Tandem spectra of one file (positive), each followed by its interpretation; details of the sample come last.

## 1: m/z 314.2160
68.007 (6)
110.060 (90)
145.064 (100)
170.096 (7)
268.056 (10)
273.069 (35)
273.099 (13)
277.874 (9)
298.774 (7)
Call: Ion formula probably C13H32NO7+. Another ion of the same compound would help confirm this. Retention time: 2.2 min.
Peak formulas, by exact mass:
- 145.064 C10H9O+

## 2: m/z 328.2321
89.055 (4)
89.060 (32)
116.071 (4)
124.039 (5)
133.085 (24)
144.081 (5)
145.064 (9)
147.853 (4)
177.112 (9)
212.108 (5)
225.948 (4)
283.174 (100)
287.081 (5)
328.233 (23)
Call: [M+NH4]+ of C14H30O7; best candidate, uncertain: CCOCCOCCOCCOCCOCCOCCO. Likely class: Organooxygen compounds. This scan alone may not settle the call. Retention time: 1.6 min.
Candidates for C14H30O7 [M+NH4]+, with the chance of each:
- CCOCCOCCOCCOCCOCCOCCO 57%
- something else 43%
Peak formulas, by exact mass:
- 328.233 precursor
- 283.174 C12H27O7+ loss of C2H7N
- 145.064 C10H9O+
- 89.060 C4H9O2+

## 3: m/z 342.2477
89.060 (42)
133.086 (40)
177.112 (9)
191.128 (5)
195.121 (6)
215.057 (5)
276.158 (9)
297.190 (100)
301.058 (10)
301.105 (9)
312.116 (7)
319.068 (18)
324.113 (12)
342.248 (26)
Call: Ion C15H36NO7+, likely [M+NH4]+ of C15H32O7; structure open. This scan alone may not settle the call. Retention time: 2.2 min.
Peak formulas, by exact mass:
- 342.248 precursor
- 297.190 C13H29O7+ loss of C2H7N
- 195.121 C8H19O5+
- 89.060 C4H9O2+

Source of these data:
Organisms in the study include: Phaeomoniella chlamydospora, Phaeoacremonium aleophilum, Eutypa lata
Instrument: Q Exactive
Study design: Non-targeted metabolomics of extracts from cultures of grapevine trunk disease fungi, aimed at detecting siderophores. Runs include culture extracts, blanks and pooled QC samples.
Sample metadata: material: fungal culture extract
Dataset: Fungal Siderophores
